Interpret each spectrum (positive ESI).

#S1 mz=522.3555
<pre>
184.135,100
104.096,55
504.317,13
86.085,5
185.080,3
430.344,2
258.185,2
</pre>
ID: Composition C26H53NO7P+; not identified further. A better scan would help confirm this. Much of the strong signal is not assigned to this ion. RT 1726 s.

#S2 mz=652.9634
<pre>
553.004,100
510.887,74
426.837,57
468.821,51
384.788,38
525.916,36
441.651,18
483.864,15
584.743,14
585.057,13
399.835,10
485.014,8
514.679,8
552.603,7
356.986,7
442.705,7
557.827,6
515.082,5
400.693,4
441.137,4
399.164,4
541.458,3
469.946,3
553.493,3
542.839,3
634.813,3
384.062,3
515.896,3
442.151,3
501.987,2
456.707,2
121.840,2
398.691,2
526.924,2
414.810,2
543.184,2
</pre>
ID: Reads as inorganic or metal-containing ion. RT 1726 s.

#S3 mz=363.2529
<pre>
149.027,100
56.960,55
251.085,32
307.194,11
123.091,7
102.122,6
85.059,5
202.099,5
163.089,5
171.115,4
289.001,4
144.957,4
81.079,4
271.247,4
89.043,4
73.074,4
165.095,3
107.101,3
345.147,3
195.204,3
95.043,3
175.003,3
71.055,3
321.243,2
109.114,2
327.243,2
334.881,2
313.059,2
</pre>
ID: Ion formula probably C22H35O4+. Much of the strong signal is not assigned to this ion. RT 1726 s.

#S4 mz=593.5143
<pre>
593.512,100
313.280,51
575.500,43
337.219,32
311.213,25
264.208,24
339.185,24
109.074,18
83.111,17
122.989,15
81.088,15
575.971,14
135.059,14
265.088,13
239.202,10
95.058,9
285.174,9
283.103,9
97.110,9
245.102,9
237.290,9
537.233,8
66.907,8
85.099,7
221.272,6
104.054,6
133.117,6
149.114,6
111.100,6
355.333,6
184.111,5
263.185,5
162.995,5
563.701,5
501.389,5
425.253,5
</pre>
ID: Main product ions: 575.500 C37H67O4+, 263.185 C13H27O5+. Ion formula probably C37H69O5+. Much of the strong signal is not assigned to this ion. RT 1725 s.

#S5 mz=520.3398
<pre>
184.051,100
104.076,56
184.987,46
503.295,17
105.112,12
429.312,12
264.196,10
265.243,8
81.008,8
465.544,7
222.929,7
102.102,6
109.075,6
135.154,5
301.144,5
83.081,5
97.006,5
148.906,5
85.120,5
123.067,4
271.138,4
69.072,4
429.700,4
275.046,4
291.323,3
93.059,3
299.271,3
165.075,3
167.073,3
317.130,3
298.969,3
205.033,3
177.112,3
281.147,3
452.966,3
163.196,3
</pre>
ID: Ion C26H51NO7P+, likely [M+H]+ of C26H50NO7P; structure open. A better scan would help confirm this. RT 1726 s.

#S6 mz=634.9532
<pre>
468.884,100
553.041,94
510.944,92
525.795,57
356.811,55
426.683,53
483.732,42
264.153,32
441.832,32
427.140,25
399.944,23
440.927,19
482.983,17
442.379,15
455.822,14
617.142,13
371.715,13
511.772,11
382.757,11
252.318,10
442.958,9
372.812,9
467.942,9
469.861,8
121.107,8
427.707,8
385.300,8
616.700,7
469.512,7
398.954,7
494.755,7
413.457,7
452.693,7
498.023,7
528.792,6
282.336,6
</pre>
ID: Reads as inorganic or metal-containing ion. RT 1726 s.

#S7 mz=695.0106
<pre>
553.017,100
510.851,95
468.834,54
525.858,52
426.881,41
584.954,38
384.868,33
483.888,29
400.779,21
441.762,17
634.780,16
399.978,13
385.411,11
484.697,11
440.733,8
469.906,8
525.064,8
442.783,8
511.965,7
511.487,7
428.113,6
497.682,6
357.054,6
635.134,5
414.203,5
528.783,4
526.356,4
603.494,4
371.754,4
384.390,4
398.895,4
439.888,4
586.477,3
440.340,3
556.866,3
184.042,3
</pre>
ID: Reads as inorganic or metal-containing ion. RT 1725 s.

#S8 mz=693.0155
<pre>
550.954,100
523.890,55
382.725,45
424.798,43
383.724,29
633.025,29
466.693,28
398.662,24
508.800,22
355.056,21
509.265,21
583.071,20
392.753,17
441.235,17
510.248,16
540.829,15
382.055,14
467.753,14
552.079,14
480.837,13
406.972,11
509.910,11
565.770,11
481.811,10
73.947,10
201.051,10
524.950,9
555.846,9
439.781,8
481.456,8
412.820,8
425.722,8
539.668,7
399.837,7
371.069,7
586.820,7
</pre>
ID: Reads as inorganic or metal-containing ion. RT 1725 s.

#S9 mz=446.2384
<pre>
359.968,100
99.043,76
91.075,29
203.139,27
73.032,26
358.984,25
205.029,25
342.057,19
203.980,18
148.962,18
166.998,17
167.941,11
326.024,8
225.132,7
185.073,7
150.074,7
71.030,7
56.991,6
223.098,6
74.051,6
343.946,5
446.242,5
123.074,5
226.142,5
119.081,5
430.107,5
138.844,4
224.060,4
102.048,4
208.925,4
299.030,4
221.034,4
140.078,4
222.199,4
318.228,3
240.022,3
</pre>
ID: Fragments: 225.132 C9H21O6+, 99.043 C5H7O2+, 91.075 C4H11O2+. Ion formula probably C21H36NO9+. Much of the strong signal is not assigned to this ion. RT 1727 s.

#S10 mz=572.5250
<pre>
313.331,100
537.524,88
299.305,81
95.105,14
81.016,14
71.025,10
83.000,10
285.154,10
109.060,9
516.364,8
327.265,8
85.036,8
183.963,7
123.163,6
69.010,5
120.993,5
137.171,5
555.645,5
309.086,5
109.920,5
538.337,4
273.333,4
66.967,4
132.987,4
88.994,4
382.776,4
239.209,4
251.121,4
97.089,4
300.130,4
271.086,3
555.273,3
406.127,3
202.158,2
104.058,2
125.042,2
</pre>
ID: Ion formula probably C34H70NO5+. A better scan would help confirm this. Much of the strong signal is not assigned to this ion. RT 1727 s.

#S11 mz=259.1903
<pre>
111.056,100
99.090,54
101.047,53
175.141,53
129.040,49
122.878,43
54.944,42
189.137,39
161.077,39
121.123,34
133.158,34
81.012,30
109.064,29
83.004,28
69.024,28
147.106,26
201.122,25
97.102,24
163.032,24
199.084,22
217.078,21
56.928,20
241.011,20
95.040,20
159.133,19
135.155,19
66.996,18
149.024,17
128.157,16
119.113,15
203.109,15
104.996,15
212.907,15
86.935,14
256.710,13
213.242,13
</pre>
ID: Unknown. RT 1726 s.

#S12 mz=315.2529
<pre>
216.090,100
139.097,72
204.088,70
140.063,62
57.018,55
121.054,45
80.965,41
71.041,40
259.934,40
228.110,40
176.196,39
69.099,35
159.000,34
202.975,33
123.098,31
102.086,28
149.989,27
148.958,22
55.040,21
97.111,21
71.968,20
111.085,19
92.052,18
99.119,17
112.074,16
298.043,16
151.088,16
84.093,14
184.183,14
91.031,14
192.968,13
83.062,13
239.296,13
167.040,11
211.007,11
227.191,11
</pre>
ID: Ion formula probably C18H35O4+. Much of the strong signal is not assigned to this ion. RT 1727 s.

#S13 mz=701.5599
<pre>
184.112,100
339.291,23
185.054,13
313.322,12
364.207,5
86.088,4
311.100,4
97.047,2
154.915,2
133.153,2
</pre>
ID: A weak lead: SM 34:2;O2, C39H77N2O6P, [M+H]+. A better scan would help confirm this. RT 1725 s.

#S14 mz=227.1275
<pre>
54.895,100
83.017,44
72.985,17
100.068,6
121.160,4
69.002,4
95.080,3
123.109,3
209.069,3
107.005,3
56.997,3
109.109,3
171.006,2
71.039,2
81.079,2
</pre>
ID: Composition C12H19O4+; not identified further. A better scan would help confirm this. Much of the strong signal is not assigned to this ion. RT 1727 s.

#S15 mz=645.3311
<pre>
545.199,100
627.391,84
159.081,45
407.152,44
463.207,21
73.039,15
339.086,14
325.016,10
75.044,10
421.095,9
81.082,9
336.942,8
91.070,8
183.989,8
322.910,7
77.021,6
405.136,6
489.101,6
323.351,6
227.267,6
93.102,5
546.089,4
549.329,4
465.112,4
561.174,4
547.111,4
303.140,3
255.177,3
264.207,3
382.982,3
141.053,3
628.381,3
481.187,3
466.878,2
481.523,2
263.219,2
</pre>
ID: Unknown. RT 1726 s.

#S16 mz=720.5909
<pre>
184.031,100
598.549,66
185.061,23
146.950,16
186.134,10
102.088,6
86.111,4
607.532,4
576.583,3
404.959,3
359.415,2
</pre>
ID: Composition C40H83NO7P+; not identified further. A better scan would help confirm this. RT 1725 s.

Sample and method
Organism or sample type: Homo sapiens
Acquired on: Orbitrap Eclipse
Preparation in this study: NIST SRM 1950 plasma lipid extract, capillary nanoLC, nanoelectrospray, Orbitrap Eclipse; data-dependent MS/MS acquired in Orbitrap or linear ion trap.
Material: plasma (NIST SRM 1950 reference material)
Method: MS/MS in quadrupole linear ion trap
Project: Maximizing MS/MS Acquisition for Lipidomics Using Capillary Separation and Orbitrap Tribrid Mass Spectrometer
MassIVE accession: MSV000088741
